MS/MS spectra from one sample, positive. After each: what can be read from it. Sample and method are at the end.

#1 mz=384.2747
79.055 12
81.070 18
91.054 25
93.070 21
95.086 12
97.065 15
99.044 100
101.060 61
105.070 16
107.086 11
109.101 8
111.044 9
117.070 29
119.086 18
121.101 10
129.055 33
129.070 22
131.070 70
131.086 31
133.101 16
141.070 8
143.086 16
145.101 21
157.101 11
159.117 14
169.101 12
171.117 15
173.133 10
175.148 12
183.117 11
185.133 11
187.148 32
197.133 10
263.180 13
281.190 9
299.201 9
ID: Likely the lipid FA 20:4;O3 methyl ester (C21H34O5, [M+NH4]+). Confidence 0.71. Eluted at 550 s.
Peak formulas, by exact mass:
79.055 C6H7+
81.070 C6H9+
91.054 C7H7+
93.070 C7H9+
95.086 C7H11+
97.065 C6H9O+
99.044 C5H7O2+
101.060 C5H9O2+
105.070 C8H9+
107.086 C8H11+
109.101 C8H13+
111.044 C6H7O2+
117.070 C9H9+
119.086 C9H11+
121.101 C9H13+
129.055 C6H9O3+
129.070 C10H9+
131.070 C6H11O3+
131.086 C10H11+
133.101 C10H13+
141.070 C11H9+
143.086 C11H11+
145.101 C11H13+
157.101 C12H13+
159.117 C12H15+
169.101 C13H13+
171.117 C13H15+
173.133 C13H17+
175.148 C13H19+
183.117 C14H15+
185.133 C14H17+
187.148 C14H19+
197.133 C15H17+
281.190 C20H25O+
299.201 C20H27O2+

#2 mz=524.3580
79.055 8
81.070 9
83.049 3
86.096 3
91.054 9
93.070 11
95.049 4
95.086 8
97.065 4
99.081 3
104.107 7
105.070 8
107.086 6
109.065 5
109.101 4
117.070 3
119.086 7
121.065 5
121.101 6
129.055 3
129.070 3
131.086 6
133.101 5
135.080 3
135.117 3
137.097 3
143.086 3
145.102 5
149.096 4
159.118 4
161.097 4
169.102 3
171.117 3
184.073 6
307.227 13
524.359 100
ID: Candidate ion formulas, none certain: C29H50NO7+ (96% of fragment height). Under C29H50NO7+: assigned ions: 307.227 C19H31O3+, 171.117 C13H15+, 169.102 C13H13+, 161.097 C11H13O+, 159.118 C12H15+, 149.096 C10H13O+, 145.102 C11H13+, 143.086 C11H11+, 137.097 C9H13O+, 135.117 C10H15+, 135.080 C9H11O+, 133.101 C10H13+, 131.086 C10H11+, 129.070 C10H9+, 129.055 C6H9O3+, 121.101 C9H13+, 121.065 C8H9O+, 119.086 C9H11+, 117.070 C9H9+, 109.101 C8H13+, 109.065 C7H9O+, 107.086 C8H11+, 105.070 C8H9+, 104.107 C5H14NO+, 99.081 C6H11O+, 97.065 C6H9O+, 95.086 C7H11+, 95.049 C6H7O+, 93.070 C7H9+, 91.054 C7H7+, 86.096 C5H12N+, 83.049 C5H7O+, 81.070 C6H9+, 79.055 C6H7+. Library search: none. Eluted at 577 s.

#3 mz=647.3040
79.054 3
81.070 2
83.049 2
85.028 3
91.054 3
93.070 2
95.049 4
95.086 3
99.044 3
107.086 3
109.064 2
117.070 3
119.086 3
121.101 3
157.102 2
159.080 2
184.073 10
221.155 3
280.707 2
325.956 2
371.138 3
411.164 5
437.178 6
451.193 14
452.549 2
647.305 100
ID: Fragments with one fitting formula: 159.080 C11H11O+, 121.101 C9H13+, 119.086 C9H11+, 117.070 C9H9+, 107.086 C8H11+, 99.044 C5H7O2+, 95.086 C7H11+, 95.049 C6H7O+, 93.070 C7H9+, 91.054 C7H7+, 85.028 C4H5O2+, 83.049 C5H7O+, 81.070 C6H9+, 79.054 C6H7+. Formula: undetermined. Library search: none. Eluted at 527 s.

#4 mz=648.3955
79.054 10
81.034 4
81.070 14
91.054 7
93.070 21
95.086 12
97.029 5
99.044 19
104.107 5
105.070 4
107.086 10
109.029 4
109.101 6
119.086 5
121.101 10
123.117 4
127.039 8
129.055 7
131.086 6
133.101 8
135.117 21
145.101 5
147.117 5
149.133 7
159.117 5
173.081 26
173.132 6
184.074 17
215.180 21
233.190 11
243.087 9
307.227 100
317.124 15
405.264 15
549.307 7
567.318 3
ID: Ion C32H58NO12+, likely [M+NH4]+ of C32H54O12; structure open. Confidence 0.84. Eluted at 605 s.
Peak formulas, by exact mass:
79.054 C6H7+
81.070 C6H9+
91.054 C7H7+
93.070 C7H9+
95.086 C7H11+
97.029 C5H5O2+
99.044 C5H7O2+
105.070 C8H9+
107.086 C8H11+
109.029 C6H5O2+
109.101 C8H13+
119.086 C9H11+
121.101 C9H13+
123.117 C9H15+
127.039 C6H7O3+
129.055 C6H9O3+
131.086 C10H11+
133.101 C10H13+
135.117 C10H15+
145.101 C11H13+
147.117 C11H15+
149.133 C11H17+
159.117 C12H15+
173.081 C8H13O4+
173.132 C13H17+
184.074 C9H12O4+•
215.180 C16H23+
233.190 C16H25O+
243.087 C11H15O6+
307.227 C19H31O3+
317.124 C14H21O8+
549.307 C30H45O9+

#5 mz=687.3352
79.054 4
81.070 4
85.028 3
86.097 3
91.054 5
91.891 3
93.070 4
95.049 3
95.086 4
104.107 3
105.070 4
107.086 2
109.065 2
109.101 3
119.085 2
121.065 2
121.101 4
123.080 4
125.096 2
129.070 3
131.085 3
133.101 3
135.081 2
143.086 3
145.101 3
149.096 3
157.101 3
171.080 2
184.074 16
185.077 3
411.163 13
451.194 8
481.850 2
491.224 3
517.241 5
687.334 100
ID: Fragments with one fitting formula: 157.101 C12H13+, 149.096 C10H13O+, 143.086 C11H11+, 135.081 C9H11O+, 133.101 C10H13+, 131.085 C10H11+, 129.070 C10H9+, 125.096 C8H13O+, 123.080 C8H11O+, 121.101 C9H13+, 121.065 C8H9O+, 109.101 C8H13+, 109.065 C7H9O+, 107.086 C8H11+, 105.070 C8H9+, 104.107 C5H14NO+, 95.086 C7H11+, 95.049 C6H7O+, 93.070 C7H9+, 91.054 C7H7+, 86.097 C5H12N+, 85.028 C4H5O2+, 81.070 C6H9+, 79.054 C6H7+. Formula: undetermined. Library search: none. Eluted at 569 s.

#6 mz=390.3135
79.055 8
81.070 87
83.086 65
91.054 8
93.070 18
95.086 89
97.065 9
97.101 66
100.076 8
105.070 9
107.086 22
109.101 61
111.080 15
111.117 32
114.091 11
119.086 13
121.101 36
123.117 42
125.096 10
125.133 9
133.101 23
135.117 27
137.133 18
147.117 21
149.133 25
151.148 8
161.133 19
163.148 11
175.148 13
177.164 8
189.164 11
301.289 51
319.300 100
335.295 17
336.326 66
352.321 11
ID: Fragments with one fitting formula: 163.148 C12H19+, 161.133 C12H17+, 151.148 C11H19+, 149.133 C11H17+, 147.117 C11H15+, 137.133 C10H17+, 135.117 C10H15+, 133.101 C10H13+, 125.133 C9H17+, 125.096 C8H13O+, 123.117 C9H15+, 121.101 C9H13+, 119.086 C9H11+, 114.091 C6H12NO+, 111.117 C8H15+, 111.080 C7H11O+, 109.101 C8H13+, 107.086 C8H11+, 105.070 C8H9+, 100.076 C5H10NO+, 97.101 C7H13+, 97.065 C6H9O+, 95.086 C7H11+, 93.070 C7H9+, 91.054 C7H7+, 83.086 C6H11+, 81.070 C6H9+, 79.055 C6H7+. Candidate ion formulas, none certain: C21H45NO3P+ (94% of fragment height). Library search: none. Eluted at 658 s.

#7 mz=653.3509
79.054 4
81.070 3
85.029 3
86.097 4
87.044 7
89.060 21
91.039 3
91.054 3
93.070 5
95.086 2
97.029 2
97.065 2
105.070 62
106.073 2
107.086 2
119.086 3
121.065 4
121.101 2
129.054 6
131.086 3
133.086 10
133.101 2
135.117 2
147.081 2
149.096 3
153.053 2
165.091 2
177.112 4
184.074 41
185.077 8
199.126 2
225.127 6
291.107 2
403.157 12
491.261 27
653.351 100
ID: Fragments with one fitting formula: 133.086 C6H13O3+, 131.086 C10H11+, 129.054 C6H9O3+, 121.065 C8H9O+, 105.070 C8H9+, 93.070 C7H9+, 91.054 C7H7+, 89.060 C4H9O2+, 87.044 C4H7O2+, 86.097 C5H12N+, 85.029 C4H5O2+, 79.054 C6H7+. Formula: undetermined. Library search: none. Eluted at 605 s.

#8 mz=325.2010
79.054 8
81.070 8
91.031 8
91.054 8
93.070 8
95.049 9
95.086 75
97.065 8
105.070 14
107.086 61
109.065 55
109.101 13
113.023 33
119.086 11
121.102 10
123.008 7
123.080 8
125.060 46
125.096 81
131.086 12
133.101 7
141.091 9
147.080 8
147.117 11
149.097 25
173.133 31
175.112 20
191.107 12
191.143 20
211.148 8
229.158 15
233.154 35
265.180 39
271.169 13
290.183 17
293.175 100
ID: Ion C18H29O5+, likely [M+H]+ of C18H28O5; structure open. Confidence 0.89. Eluted at 544 s.
Peak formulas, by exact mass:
79.054 C6H7+
81.070 C6H9+
91.054 C7H7+
93.070 C7H9+
95.049 C6H7O+
95.086 C7H11+
97.065 C6H9O+
105.070 C8H9+
107.086 C8H11+
109.065 C7H9O+
109.101 C8H13+
113.023 C5H5O3+
119.086 C9H11+
121.102 C9H13+
123.080 C8H11O+
125.060 C7H9O2+
125.096 C8H13O+
131.086 C10H11+
133.101 C10H13+
141.091 C8H13O2+
147.080 C10H11O+
147.117 C11H15+
149.097 C10H13O+
173.133 C13H17+
175.112 C12H15O+
191.107 C12H15O2+
191.143 C13H19O+
211.148 C16H19+
229.158 C16H21O+
233.154 C15H21O2+
265.180 C16H25O3+
271.169 C18H23O2+
293.175 C17H25O4+

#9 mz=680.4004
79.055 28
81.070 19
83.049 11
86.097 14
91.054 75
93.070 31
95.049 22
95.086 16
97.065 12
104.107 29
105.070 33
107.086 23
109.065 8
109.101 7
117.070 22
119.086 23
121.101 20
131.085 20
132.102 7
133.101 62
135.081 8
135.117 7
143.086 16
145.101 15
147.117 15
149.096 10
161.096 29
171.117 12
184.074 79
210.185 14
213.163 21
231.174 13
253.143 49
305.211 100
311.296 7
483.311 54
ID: Candidate ion formulas, none certain: C36H58NO11+ (100% of fragment height). Under C36H58NO11+: assigned ions: 483.311 C30H43O5+, 311.296 C20H39O2+, 305.211 C19H29O3+, 253.143 C14H21O4+, 231.174 C16H23O+, 213.163 C16H21+, 210.185 C13H24NO+, 171.117 C13H15+, 161.096 C11H13O+, 149.096 C10H13O+, 147.117 C11H15+, 145.101 C11H13+, 143.086 C11H11+, 135.117 C10H15+, 135.081 C9H11O+, 133.101 C10H13+, 131.085 C10H11+, 121.101 C9H13+, 119.086 C9H11+, 117.070 C9H9+, 109.101 C8H13+, 109.065 C7H9O+, 107.086 C8H11+, 105.070 C8H9+, 97.065 C6H9O+, 95.086 C7H11+, 95.049 C6H7O+, 93.070 C7H9+, 91.054 C7H7+, 83.049 C5H7O+, 81.070 C6H9+, 79.055 C6H7+. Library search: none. Eluted at 612 s.

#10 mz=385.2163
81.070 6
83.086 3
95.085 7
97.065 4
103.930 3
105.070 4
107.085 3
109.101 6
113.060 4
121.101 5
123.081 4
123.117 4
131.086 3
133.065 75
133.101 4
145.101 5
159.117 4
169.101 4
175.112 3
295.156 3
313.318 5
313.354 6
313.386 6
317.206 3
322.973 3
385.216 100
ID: Candidate ion formulas, none certain: C27H29O2+ (78% of fragment height). Under C27H29O2+: fragments: 169.101 C13H13+, 159.117 C12H15+, 145.101 C11H13+, 133.101 C10H13+, 133.065 C9H9O+, 123.117 C9H15+, 123.081 C8H11O+, 121.101 C9H13+, 113.060 C6H9O2+, 109.101 C8H13+, 105.070 C8H9+, 97.065 C6H9O+, 95.085 C7H11+, 81.070 C6H9+. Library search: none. Eluted at 643 s.

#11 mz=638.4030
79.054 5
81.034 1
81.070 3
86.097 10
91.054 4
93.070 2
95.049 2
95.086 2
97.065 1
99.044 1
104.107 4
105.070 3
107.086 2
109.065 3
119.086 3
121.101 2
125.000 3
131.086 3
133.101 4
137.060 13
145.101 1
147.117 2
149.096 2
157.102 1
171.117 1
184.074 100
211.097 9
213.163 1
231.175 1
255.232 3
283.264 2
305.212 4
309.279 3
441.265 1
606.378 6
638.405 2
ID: Candidate ion formulas, none certain: C31H61NO10P+ (100% of fragment height). Top candidate: [M+H]+ of C31H60NO10P. Under C31H61NO10P+: assigned ions: 606.378 C30H57NO9P+, 305.212 C19H29O3+, 211.097 C11H15O4+, 184.074 C5H15NO4P+, 137.060 C8H9O2+, 86.097 C5H12N+, 79.054 C6H7+. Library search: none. Eluted at 609 s.

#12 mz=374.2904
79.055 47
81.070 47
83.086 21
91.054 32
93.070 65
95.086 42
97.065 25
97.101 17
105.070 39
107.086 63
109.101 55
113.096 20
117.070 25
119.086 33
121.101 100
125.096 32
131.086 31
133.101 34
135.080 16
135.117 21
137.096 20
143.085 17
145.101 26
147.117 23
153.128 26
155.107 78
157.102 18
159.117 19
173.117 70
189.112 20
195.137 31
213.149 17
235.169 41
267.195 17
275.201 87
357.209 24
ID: Ion C20H40NO5+, likely [M+NH4]+ of C20H36O5; structure open. Confidence 0.82. Eluted at 567 s.
Peak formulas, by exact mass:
79.055 C6H7+
81.070 C6H9+
83.086 C6H11+
91.054 C7H7+
93.070 C7H9+
95.086 C7H11+
97.065 C6H9O+
97.101 C7H13+
105.070 C8H9+
107.086 C8H11+
109.101 C8H13+
113.096 C7H13O+
117.070 C9H9+
119.086 C9H11+
121.101 C9H13+
125.096 C8H13O+
131.086 C10H11+
133.101 C10H13+
135.080 C9H11O+
135.117 C10H15+
137.096 C9H13O+
143.085 C11H11+
145.101 C11H13+
147.117 C11H15+
153.128 C10H17O+
155.107 C9H15O2+
157.102 C12H13+
159.117 C12H15+
173.117 C9H17O3+
189.112 C9H17O4+
195.137 C12H19O2+
213.149 C12H21O3+
275.201 C18H27O2+

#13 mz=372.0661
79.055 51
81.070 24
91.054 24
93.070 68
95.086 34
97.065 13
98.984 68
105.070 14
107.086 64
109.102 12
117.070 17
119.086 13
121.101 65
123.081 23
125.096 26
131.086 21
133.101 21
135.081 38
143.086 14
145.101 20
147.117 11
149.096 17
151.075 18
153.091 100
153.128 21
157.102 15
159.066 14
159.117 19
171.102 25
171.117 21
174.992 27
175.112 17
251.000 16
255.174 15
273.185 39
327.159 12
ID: Fragments with one fitting formula: 171.117 C13H15+, 171.102 C9H15O3+, 159.117 C12H15+, 159.066 C8H7N4+, 157.102 C12H13+, 153.128 C10H17O+, 153.091 C9H13O2+, 149.096 C10H13O+, 147.117 C11H15+, 145.101 C11H13+, 135.081 C9H11O+, 133.101 C10H13+, 131.086 C10H11+, 125.096 C8H13O+, 123.081 C8H11O+, 121.101 C9H13+, 119.086 C9H11+, 117.070 C9H9+, 109.102 C8H13+, 107.086 C8H11+, 105.070 C8H9+, 97.065 C6H9O+, 95.086 C7H11+, 93.070 C7H9+, 91.054 C7H7+, 81.070 C6H9+, 79.055 C6H7+. Formula: undetermined. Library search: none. Eluted at 557 s.

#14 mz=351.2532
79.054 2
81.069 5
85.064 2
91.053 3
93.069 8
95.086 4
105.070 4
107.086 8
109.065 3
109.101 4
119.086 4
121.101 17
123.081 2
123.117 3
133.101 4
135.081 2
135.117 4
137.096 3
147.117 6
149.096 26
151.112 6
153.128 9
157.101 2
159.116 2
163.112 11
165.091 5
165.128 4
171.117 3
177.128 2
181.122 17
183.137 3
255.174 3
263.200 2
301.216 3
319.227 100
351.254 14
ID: Ion C21H35O4+, likely [M+H]+ of C21H34O4; structure open. Confidence 0.75. Eluted at 630 s.
Peak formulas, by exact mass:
81.069 C6H9+
93.069 C7H9+
95.086 C7H11+
107.086 C8H11+
109.101 C8H13+
121.101 C9H13+
147.117 C11H15+
149.096 C10H13O+
151.112 C10H15O+
153.128 C10H17O+
163.112 C11H15O+
165.091 C10H13O2+
181.122 C11H17O2+
319.227 C20H31O3+
351.254 C21H35O4+ precursor

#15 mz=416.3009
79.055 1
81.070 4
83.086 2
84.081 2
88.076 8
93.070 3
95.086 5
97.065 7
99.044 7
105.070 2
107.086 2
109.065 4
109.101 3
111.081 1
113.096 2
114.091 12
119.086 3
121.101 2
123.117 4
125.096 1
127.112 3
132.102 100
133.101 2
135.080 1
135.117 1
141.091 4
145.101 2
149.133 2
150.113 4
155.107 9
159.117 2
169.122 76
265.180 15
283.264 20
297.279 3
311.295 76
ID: Ion formula probably C22H42NO6+. The call may need more than this one scan. Confidence 0.54. Eluted at 618 s.
Peak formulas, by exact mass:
81.070 C6H9+
88.076 C4H10NO+
95.086 C7H11+
97.065 C6H9O+
99.044 C5H7O2+
114.091 C6H12NO+
132.102 C6H14NO2+
141.091 C8H13O2+
150.113 C6H16NO3+
155.107 C9H15O2+
169.122 C10H17O2+
283.264 C18H35O2+
311.295 C20H39O2+

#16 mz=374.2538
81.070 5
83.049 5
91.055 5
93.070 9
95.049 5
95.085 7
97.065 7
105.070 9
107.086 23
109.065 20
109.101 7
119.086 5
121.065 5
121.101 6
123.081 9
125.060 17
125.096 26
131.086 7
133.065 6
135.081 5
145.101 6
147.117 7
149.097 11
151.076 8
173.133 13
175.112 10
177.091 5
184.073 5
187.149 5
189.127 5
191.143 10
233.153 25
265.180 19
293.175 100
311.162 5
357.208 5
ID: Ion formula probably C19H36NO6+. Confidence 0.60. Eluted at 545 s.
Peak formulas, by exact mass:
81.070 C6H9+
83.049 C5H7O+
91.055 C7H7+
93.070 C7H9+
95.049 C6H7O+
95.085 C7H11+
97.065 C6H9O+
105.070 C8H9+
107.086 C8H11+
109.065 C7H9O+
109.101 C8H13+
119.086 C9H11+
121.065 C8H9O+
121.101 C9H13+
123.081 C8H11O+
125.060 C7H9O2+
125.096 C8H13O+
131.086 C10H11+
133.065 C9H9O+
135.081 C9H11O+
145.101 C11H13+
147.117 C11H15+
149.097 C10H13O+
151.076 C9H11O2+
173.133 C13H17+
175.112 C12H15O+
177.091 C11H13O2+
187.149 C14H19+
189.127 C13H17O+
191.143 C13H19O+
265.180 C16H25O3+
293.175 C17H25O4+

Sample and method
Source given for the study: Ocean Environmental Samples
MS platform: Q Exactive
Study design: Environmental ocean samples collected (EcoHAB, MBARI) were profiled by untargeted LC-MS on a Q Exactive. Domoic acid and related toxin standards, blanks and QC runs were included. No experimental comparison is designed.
Sample metadata: method: Q Exactive
Title: 220420 EcoHABMBARI0421 EnvMetabOrbi
Tags: Ocean
